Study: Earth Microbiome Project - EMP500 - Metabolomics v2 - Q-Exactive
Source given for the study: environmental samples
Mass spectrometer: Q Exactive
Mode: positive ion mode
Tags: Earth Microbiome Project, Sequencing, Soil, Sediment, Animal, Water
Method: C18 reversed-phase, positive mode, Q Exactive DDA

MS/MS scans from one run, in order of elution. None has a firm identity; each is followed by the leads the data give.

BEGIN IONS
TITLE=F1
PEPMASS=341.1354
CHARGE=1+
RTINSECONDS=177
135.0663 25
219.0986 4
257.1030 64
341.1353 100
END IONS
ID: Ion C16H17N6O3+, likely [M+H]+ of C16H16N6O3; structure open. Confidence 0.74.
Assigned peaks: 135.0663 C6H7N4+; 219.0986 C9H11N6O+; 257.1030 C13H13N4O2+; 341.1353 C16H17N6O3+ precursor
Candidates for C16H16N6O3 [M+H]+, with the chance of each: clathridimine, CN1C(=N)NC(=Nc2nc(Cc3ccc4c(c3)OCO4)cn2C)C1=O, p=14%; Cc1noc(CNc2ncc(Cc3ccc4c(c3)OCO4)c(N)n2)n1 (in silico), p=5%; other, p=81%

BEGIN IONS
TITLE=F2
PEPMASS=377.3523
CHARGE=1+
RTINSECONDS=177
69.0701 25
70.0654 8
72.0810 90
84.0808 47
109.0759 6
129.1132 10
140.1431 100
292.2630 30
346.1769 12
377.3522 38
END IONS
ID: Ion C24H45N2O+, likely [M+H]+ of C24H44N2O; structure open. Confidence 0.89.
Assigned peaks: 69.0701 C5H9+; 70.0654 C4H8N+; 72.0810 C4H10N+; 84.0808 C5H10N+; 109.0759 C6H9N2+; 140.1431 C9H18N+; 292.2630 C19H34NO+; 377.3522 C24H45N2O+ precursor

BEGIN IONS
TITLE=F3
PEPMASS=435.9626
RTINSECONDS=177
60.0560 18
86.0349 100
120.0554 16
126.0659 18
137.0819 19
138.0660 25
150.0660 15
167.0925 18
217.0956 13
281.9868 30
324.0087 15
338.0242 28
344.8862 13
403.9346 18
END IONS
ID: Small ions: 167.0925 C7H11N4O+, 138.0660 C6H8N3O+, 137.0819 C6H9N4+, 126.0659 C5H8N3O+, 120.0554 C6H6N3+. Formula: undetermined. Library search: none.

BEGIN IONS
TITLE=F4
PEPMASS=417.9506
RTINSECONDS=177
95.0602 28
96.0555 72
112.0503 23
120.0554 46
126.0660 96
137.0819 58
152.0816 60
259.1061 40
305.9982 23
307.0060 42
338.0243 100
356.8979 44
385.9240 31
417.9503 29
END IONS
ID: Ion formula probably C12H14Br2N5O2+. Confidence 0.51.
Assigned peaks: 95.0602 C5H7N2+; 96.0555 C4H6N3+; 112.0503 C4H6N3O+; 120.0554 C6H6N3+; 126.0660 C5H8N3O+; 137.0819 C6H9N4+; 152.0816 C7H10N3O+; 305.9982 C11H9BrN5O+; 307.0060 C11H10BrN5O+•; 338.0243 C12H13BrN5O2+; 356.8979 C10H7Br2N4O+; 385.9240 C11H10Br2N5O+; 417.9503 C12H14Br2N5O2+ precursor

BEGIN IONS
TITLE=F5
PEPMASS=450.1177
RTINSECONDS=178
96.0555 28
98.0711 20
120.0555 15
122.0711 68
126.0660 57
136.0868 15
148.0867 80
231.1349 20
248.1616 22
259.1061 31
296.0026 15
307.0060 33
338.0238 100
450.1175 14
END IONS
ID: Small ions: 148.0867 C8H10N3+, 136.0868 C7H10N3+, 126.0660 C5H8N3O+, 122.0711 C6H8N3+, 120.0555 C6H6N3+, 98.0711 C4H8N3+, 96.0555 C4H6N3+. Formula: undetermined. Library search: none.

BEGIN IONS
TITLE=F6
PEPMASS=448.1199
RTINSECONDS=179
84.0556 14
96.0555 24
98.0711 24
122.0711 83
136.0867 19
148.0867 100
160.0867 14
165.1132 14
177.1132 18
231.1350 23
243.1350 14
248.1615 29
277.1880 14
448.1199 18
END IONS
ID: Ion C17H23BrN9O+, likely [M+H]+ of C17H22BrN9O; structure open. Confidence 0.78.
Assigned peaks: 84.0556 C3H6N3+; 96.0555 C4H6N3+; 98.0711 C4H8N3+; 122.0711 C6H8N3+; 136.0867 C7H10N3+; 148.0867 C8H10N3+; 160.0867 C9H10N3+; 165.1132 C8H13N4+; 231.1350 C11H15N6+; 243.1350 C12H15N6+; 248.1615 C11H18N7+; 277.1880 C12H21N8+; 448.1199 C17H23BrN9O+ precursor
Candidates for C17H22BrN9O [M+H]+, with the chance of each: NCC1C(CNC(=O)c2cc(Br)c[nH]2)C(c2cnc(N)[nH]2)C1c1cnc(N)[nH]1 (in silico), p=11%; NCC1C(c2cnc(N)[nH]2)C(CNC(=O)c2cc(Br)c[nH]2)C1c1cnc(N)[nH]1 (in silico), p=3%; other, p=86%

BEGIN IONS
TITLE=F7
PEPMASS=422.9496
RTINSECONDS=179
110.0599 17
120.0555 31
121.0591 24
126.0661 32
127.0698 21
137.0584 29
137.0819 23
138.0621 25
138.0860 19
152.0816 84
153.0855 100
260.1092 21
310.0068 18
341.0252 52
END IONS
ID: Small ions: 152.0816 C7H10N3O+, 137.0819 C6H9N4+, 126.0661 C5H8N3O+, 120.0555 C6H6N3+, 110.0599 C6H8NO+. Formula: undetermined. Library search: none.

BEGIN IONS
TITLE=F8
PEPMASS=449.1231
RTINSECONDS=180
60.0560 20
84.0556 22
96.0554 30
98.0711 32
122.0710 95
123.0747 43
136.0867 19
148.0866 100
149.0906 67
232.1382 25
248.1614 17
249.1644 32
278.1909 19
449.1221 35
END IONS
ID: [M+H]+ of C18H20N6O6S; a weak lead is CN1C(=O)C(=Nc2nc(Cc3ccc4c(c3)OCO4)cn2C)NC1=NCCS(=O)(=O)O or something close to it. Likely class: Carboxylic acids and derivatives. A better scan would help confirm this. Confidence 0.51.
Assigned peaks: 84.0556 C3H6N3+; 96.0554 C4H6N3+; 98.0711 C4H8N3+; 122.0710 C6H8N3+; 136.0867 C7H10N3+; 148.0866 C8H10N3+; 449.1221 C18H21N6O6S+ precursor
Candidates for C18H20N6O6S [M+H]+, with the chance of each: CN1C(=O)C(=Nc2nc(Cc3ccc4c(c3)OCO4)cn2C)NC1=NCCS(=O)(=O)O, p=34%; other, p=66%
